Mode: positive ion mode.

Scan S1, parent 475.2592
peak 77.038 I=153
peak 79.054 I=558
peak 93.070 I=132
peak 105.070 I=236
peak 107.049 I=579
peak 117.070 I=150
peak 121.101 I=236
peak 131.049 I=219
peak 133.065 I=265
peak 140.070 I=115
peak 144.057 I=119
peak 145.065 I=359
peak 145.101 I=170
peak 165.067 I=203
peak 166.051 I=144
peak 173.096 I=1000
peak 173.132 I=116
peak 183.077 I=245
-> Formula candidates: C29H35N2O4+ (score 0.58, explains 95%). If right, neutral C29H34N2O4, [M+H]+. Under C29H35N2O4+: fragments: 183.077 C8H11N2O3+, 173.132 C13H17+, 173.096 C12H13O+, 166.051 C8H8NO3+, 165.067 C8H9N2O2+, 145.101 C11H13+, 145.065 C10H9O+, 140.070 C7H10NO2+, 133.065 C9H9O+, 131.049 C9H7O+, 121.101 C9H13+, 117.070 C9H9+, 107.049 C7H7O+, 105.070 C8H9+, 93.070 C7H9+, 79.054 C6H7+, 77.038 C6H5+. RT = 899 s

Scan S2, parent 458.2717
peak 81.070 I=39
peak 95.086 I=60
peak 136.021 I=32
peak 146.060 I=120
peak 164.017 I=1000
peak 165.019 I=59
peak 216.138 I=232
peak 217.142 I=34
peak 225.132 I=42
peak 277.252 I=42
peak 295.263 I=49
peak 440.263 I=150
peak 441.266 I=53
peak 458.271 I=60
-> Formula candidates: C27H40NO3S+ (score 0.52, explains 84%). Under C27H40NO3S+: fragments: 440.263 C27H38NO2S+, 295.263 C19H35O2+, 277.252 C19H33O+, 225.132 C13H21OS+, 216.138 C14H18NO+, 164.017 C8H6NOS+, 146.060 C9H8NO+, 95.086 C7H11+. Precursor loses H2O to 440.263. RT = 898 s

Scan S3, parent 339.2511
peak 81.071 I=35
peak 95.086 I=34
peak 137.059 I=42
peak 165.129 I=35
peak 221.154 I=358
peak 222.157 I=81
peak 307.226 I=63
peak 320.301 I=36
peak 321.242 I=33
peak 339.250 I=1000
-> Composition C18H36NaO4+; not identified further. This ion alone may not settle the call. RT = 893 s

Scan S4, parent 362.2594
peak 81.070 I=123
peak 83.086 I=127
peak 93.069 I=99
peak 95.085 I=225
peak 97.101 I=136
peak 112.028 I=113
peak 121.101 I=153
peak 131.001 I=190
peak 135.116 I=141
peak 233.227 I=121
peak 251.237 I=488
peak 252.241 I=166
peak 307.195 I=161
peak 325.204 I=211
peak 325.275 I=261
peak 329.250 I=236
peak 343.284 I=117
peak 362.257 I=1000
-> Fragments with one fitting formula: 135.116 C10H15+, 121.101 C9H13+, 97.101 C7H13+, 95.085 C7H11+, 93.069 C7H9+, 83.086 C6H11+, 81.070 C6H9+. RT = 913 s

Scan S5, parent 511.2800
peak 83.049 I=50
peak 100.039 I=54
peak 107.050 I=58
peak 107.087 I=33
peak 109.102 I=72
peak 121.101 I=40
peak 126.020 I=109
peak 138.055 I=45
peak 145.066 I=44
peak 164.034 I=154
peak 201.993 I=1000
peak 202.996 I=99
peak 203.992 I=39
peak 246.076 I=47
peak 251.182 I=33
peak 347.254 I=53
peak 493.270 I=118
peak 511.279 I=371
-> Ion C29H39N2O6+, likely [M+H]+ of C29H38N2O6; structure open. Some main peaks are unassigned, so the spectrum may be mixed. RT = 891 s

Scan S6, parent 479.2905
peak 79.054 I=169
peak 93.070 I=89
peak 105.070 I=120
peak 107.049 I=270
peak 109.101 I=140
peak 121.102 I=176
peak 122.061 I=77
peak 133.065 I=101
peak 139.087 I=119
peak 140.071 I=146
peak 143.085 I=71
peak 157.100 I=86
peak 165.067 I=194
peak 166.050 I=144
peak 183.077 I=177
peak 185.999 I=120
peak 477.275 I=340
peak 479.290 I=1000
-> Ion C29H39N2O4+, likely [M+H]+ of C29H38N2O4; structure open. RT = 899 s.
Possible structures for C29H38N2O4 [M+H]+ (probability): Ikarugamycin, CCC1C(C)CC2C1C=CC1C3CC=CC(=O)NCCCC4NC(=O)C(=C(O)C=CC3CC12)C4=O, p=0.46; pactamide C, CCC1CC2CC3C=CC=CC(=O)NCCCC4NC(=O)C(=C4O)C(=O)C=CC=CCC3C2C1C, p=0.09; none of these, p=0.45
Peak assignments: 479.290 C29H39N2O4+ precursor; 183.077 C8H11N2O3+; 166.050 C8H8NO3+; 165.067 C8H9N2O2+; 143.085 C11H11+; 140.071 C7H10NO2+; 139.087 C7H11N2O+; 133.065 C9H9O+; 122.061 C7H8NO+; 121.102 C9H13+; 109.101 C8H13+; 107.049 C7H7O+; 105.070 C8H9+; 93.070 C7H9+; 79.054 C6H7+

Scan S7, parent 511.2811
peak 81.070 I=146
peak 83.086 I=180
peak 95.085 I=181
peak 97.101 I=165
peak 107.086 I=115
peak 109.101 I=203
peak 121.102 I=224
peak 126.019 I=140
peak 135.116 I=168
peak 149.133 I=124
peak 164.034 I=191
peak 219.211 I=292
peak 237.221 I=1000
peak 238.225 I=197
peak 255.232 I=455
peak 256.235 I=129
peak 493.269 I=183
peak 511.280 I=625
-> Best ion formula, uncertain: C29H39N2O6+. RT = 932 s.
Peak assignments: 511.280 C29H39N2O6+ precursor; 493.269 C29H37N2O5+ (H2O lost); 255.232 C16H31O2+; 237.221 C16H29O+; 219.211 C16H27+; 164.034 C8H6NO3+; 149.133 C11H17+; 135.116 C10H15+; 126.019 C5H4NO3+; 121.102 C9H13+; 109.101 C8H13+; 107.086 C8H11+; 97.101 C7H13+; 95.085 C7H11+; 83.086 C6H11+; 81.070 C6H9+

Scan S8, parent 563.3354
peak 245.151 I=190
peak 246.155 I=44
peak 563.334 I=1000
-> Ion C33H48NaO6+, likely [M+Na]+ of C33H48O6; structure open. A better scan would help confirm this. RT = 919 s.
Possible structures for C33H48O6 [M+Na]+ (probability): Leptomycin, CCC(C=CC1OC(=O)C=CC1C)=CC(C)CC=CC(C)=CC(C)C(=O)C(C)C(O)C(C)CC(C)=CC(=O)O, p=0.20; none of these, p=0.80
Peak assignments: 563.334 C33H48NaO6+ precursor; 245.151 C14H22NaO2+

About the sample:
Source: Pseudoalteromonas
MS platform: impact II
Material: bacterial culture from coral isolate
Extract: dried (lyophilized) material
Keywords: microbeMAAST, Burkholderia, Virbrio
